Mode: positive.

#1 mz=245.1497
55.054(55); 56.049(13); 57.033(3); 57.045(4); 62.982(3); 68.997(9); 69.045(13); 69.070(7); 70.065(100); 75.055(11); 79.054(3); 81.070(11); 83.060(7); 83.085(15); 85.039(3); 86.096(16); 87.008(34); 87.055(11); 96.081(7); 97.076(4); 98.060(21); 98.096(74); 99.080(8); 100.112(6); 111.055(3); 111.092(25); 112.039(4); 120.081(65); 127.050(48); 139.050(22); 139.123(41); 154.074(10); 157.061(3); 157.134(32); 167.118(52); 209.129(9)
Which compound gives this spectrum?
C11H21N2O4+; most likely C11H20N2O4 as [M+H]+. No structure assigned. Estimated probability 0.85. It comes off at 4.6 min.
Fragment ions: 55.054 C4H7+ (loss of C7H14N2O4) | 56.049 C3H6N+ (loss of C8H15NO4) | 68.997 C3HO2+ (loss of C8H20N2O2) | 69.045 C3H5N2+ (loss of C8H16O4) | 69.070 C5H9+ (loss of C6H12N2O4) | 70.065 C4H8N+ (loss of C7H13NO4) | 75.055 C2H7N2O+ (loss of C9H14O3) | 81.070 C6H9+ (loss of C5H12N2O4) | 83.060 C4H7N2+ (loss of C7H14O4) | 83.085 C6H11+ (loss of C5H10N2O4) | 86.096 C5H12N+ (loss of C6H9NO4) | 87.008 C3H3O3+ (loss of C8H18N2O) | 87.055 C3H7N2O+ (loss of C8H14O3) | 96.081 C6H10N+ (loss of C5H11NO4) | 97.076 C5H9N2+ (loss of C6H12O4) | 98.060 C5H8NO+ (loss of C6H13NO3) | 98.096 C6H12N+ (loss of C5H9NO4) | 99.080 C6H11O+ (loss of C5H10N2O3) | 100.112 C6H14N+ (loss of C5H7NO4) | 111.092 C6H11N2+ (loss of C5H10O4) | 120.081 C8H10N+ (loss of C3H11NO4) | 127.050 C5H7N2O2+ (loss of C6H14O2) | 139.123 C8H15N2+ (loss of C3H6O4) | 157.134 C8H17N2O+ (loss of C3H4O3) | 167.118 C9H15N2O+ (loss of C2H6O3)

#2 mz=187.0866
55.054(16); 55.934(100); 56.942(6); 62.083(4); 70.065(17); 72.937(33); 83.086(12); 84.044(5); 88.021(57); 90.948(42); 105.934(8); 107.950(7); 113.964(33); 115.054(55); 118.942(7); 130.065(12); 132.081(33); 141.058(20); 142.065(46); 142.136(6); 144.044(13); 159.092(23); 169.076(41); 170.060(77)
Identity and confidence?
Ion formula C11H11N2O+; adduct and structure open. Possibly formed in the source. Estimated probability 0.99. It comes off at 4.5 min.
Fragment ions: 55.054 C4H7+ (loss of C7H4N2O) | 84.044 C4H6NO+ (loss of C7H5N) | 115.054 C9H7+ (loss of C2H4N2O) | 130.065 C9H8N+ (loss of C2H3NO) | 132.081 C9H10N+ (loss of C2HNO) | 141.058 C10H7N+• | 142.065 C10H8N+ (loss of CH3NO) | 144.044 C9H6NO+ (loss of C2H5N) | 159.092 C10H11N2+ (loss of CO) | 169.076 C11H9N2+ (loss of H2O) | 170.060 C11H8NO+ (loss of NH3)

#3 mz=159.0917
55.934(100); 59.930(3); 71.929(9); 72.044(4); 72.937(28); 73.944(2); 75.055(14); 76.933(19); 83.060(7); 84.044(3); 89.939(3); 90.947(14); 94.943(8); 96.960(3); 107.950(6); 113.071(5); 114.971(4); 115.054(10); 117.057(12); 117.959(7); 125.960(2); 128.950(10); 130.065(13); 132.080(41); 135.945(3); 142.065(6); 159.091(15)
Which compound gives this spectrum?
Tentative composition C10H11N2+. Much of the strong signal is not assigned to this ion. It comes off at 4.5 min.

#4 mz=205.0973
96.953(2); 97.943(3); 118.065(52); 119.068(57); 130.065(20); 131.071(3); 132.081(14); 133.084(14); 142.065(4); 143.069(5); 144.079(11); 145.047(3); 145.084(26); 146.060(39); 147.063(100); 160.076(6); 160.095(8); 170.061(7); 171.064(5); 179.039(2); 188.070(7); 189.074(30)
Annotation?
Ion formula C11H13N2O2+; adduct and structure open. Much of the strong signal is not assigned to this ion. It comes off at 4.5 min.

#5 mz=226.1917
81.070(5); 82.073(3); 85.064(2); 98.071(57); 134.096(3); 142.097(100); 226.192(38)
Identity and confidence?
Tentative composition C12H24N3O+. Estimated probability 0.54. It comes off at 4.6 min.
Fragment ions: 81.070 C6H9+ (loss of C6H15N3O) | 98.071 C4H8N3+ (loss of C8H16O) | 142.097 C6H12N3O+ (loss of C6H12) | 226.192 precursor

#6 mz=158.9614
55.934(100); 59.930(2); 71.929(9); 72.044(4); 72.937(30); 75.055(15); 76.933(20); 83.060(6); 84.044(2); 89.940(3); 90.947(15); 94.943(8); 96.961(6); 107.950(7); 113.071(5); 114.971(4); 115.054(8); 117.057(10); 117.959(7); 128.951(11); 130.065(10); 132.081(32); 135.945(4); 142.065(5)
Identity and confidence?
Reads as inorganic or metal-containing ion. Estimated probability 0.80. It comes off at 4.5 min.

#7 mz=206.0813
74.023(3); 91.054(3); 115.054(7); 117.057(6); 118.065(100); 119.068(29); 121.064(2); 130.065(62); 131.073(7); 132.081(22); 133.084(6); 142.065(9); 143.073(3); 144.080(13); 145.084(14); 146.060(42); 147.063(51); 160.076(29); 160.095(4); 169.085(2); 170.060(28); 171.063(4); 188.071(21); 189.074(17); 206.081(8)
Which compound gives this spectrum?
[M+H]+ of C11H11NO3, probably Indolelactic acid, O=C(O)C(O)Cc1c[nH]c2ccccc12. Likely class: Indoles and derivatives. Estimated probability 0.88. It comes off at 4.5 min.
Chance of each structure for C11H11NO3 [M+H]+: 0.88 Indolelactic acid, O=C(O)C(O)Cc1c[nH]c2ccccc12 | 0.12 other
Fragment ions: 115.054 C9H7+ (loss of C2H5NO3) | 118.065 C8H8N+ (piece *c1c[nH]c2ccccc12) | 130.065 C9H8N+ indolylmethyl (quinolinium) | 132.081 C9H10N+ (piece *Cc1c[nH]c2ccccc12) | 142.065 C10H8N+ (loss of CH2O2 + H2O) | 144.080 C10H10N+ (loss of CH2O3) | 146.060 C9H8NO+ (loss of C2H4O2) | 160.076 C10H10NO+ (loss of CH2O2) | 170.060 C11H8NO+ (loss of 2 H2O) | 188.071 C11H10NO2+ (loss of H2O) | 206.081 precursor

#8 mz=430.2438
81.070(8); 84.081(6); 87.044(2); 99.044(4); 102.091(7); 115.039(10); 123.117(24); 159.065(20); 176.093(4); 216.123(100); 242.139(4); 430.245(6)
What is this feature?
[M+H]+ of C21H35NO8, probably COC(=O)CCC(=O)OCCN1C(C)(C)CC(OC(=O)CCC(=O)OC)CC1(C)C. Likely class: Carboxylic acids and derivatives. Estimated probability 0.78. It comes off at 4.5 min.
Chance of each structure for C21H35NO8 [M+H]+: 0.78 COC(=O)CCC(=O)OCCN1C(C)(C)CC(OC(=O)CCC(=O)OC)CC1(C)C | 0.22 other
Fragment ions: 81.070 C6H9+ | 84.081 C5H10N+ tetrahydropyridinium (piperidine type) | 102.091 C5H12NO+ | 115.039 C5H7O3+ (piece *C(=O)CCC(=O)OC) | 123.117 C9H15+ | 159.065 C7H11O4+ (piece *CCOC(=O)CCC(=O)OC) | 216.123 C10H18NO4+ | 430.245 precursor

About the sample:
Sample origin: Amycolatopsis japonicum
MS platform: Orbitrap ID-X
Preparation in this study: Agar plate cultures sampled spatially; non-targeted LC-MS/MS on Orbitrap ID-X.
Setting: agar plate
Project: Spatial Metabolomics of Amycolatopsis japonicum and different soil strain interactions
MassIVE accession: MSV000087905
